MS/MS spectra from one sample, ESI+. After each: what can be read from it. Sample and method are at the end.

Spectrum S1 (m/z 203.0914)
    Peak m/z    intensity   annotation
     90.0919            2
    100.0761            5
    105.0186           11 C3H5O4+ (C6H10O lost)
    113.9640            3
    115.0393            3
    125.0963            3
    129.0184           15 C5H5O4+ (C4H10O lost)
    133.0496           30 C5H9O4+ (C4H6O lost)
    157.0495          100 C7H9O4+ (C2H6O lost)
    158.0530            2
    161.0961            3
What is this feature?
Best ion formula, uncertain: C9H15O5+. Possibly formed in the source. RT = 7.6 min

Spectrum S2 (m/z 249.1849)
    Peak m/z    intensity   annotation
    118.0780           17    C9H10+•
    133.1013            5    C10H13+
    150.0676           15  C9H10O2+•
    153.0546            3
    160.1247           12   C12H16+•
    161.0961          100 C11H13O+ (C5H12O lost)
    162.0994            3
    171.0652            7
    176.1196           22  C12H16O+•
    231.0863            3
    249.1849           13  precursor
What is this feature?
Ion C16H25O2+, likely [M+H]+ of C16H24O2; structure open. RT = 7.6 min

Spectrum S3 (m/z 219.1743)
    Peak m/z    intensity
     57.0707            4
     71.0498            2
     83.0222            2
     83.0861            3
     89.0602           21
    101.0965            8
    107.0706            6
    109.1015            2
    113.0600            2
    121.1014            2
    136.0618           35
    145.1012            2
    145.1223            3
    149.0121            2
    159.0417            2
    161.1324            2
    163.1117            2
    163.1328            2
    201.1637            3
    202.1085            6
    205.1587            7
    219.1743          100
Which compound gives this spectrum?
Composition C15H23O+; not identified further. RT = 7.8 min

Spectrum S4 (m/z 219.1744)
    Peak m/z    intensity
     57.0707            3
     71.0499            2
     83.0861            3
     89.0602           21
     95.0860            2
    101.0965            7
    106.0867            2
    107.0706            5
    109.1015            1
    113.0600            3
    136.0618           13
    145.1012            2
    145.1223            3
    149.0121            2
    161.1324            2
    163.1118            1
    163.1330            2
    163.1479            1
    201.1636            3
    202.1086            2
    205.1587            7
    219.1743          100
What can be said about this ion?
Composition C15H23O+; not identified further. RT = 8.6 min

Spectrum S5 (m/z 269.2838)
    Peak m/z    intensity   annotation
     57.0707           65      C4H9+
     69.0706           58      C5H9+
     71.0862          100     C5H11+
     81.0704           45      C6H9+
     83.0861           77     C6H11+
     85.0765           25
     85.1018           56     C6H13+
     95.0859           53     C7H11+
     97.0652           22
     97.1016           60     C7H13+
    103.0758           75
    109.1015           69     C8H13+
    111.1170           35     C8H15+
    117.0912           51
    121.1015           27
    123.1169           33     C9H15+
    125.0962           24
    135.1168           38
    139.1117           22
    149.1325           23
    217.1949           28
    229.2162           48
Annotation?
Best ion formula, uncertain: C18H37O+. RT = 9.1 min

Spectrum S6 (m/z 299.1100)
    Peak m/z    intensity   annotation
     57.0707            6      C4H9+
     69.0705            2      C5H9+
     71.0863            7     C5H11+
     81.0704            4      C6H9+
     83.0861            5     C6H11+
     85.1017            6     C6H13+
     95.0859            4     C7H11+
     97.1017            3     C7H13+
     99.0444            2    C5H7O2+
    103.0757            2   C5H11O2+
    109.1014            4     C8H13+
    123.1170            3     C9H15+
    137.1321            1    C10H17+
    149.1318            2
    163.1478            1
    211.0575            4 C8H12NaO5+ (C4H8O2 lost)
    225.0731            1 C9H14NaO5+ (C3H6O2 lost)
    257.2476            4
    271.0786            2 C10H16NaO7+ (C2H4 lost)
    281.0505            8
    282.0512            2
    299.1097          100  precursor
Annotation?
Composition C12H20NaO7+; not identified further. RT = 9.1 min

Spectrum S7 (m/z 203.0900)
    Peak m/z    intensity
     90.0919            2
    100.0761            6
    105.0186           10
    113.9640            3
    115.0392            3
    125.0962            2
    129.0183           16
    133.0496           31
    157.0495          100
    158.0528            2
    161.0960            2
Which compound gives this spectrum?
Neutral losses: C2H6O to 157.0495. By mass alone: 105.0186 C3H5O4+, 100.0761 C5H10NO+. RT = 9.2 min

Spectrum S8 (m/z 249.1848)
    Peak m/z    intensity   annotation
    118.0780           16    C9H10+•
    133.1012            4    C10H13+
    150.0676           15  C9H10O2+•
    153.0546            4
    160.1247           12   C12H16+•
    161.0960          100 C11H13O+ (C5H12O lost)
    162.0994            3
    171.0652            9
    176.1196           22  C12H16O+•
    231.0864            3
    249.1848           13  precursor
Identity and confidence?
Ion C16H25O2+, likely [M+H]+ of C16H24O2; structure open. RT = 9.7 min

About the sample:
Source: Aspergillus nidulans
Mass spectrometer: Q Exactive
Preparation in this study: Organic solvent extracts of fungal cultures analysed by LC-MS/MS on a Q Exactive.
Strain: FGSC A4
Extract: organic solvent extract
Genotype: wild type
Dataset: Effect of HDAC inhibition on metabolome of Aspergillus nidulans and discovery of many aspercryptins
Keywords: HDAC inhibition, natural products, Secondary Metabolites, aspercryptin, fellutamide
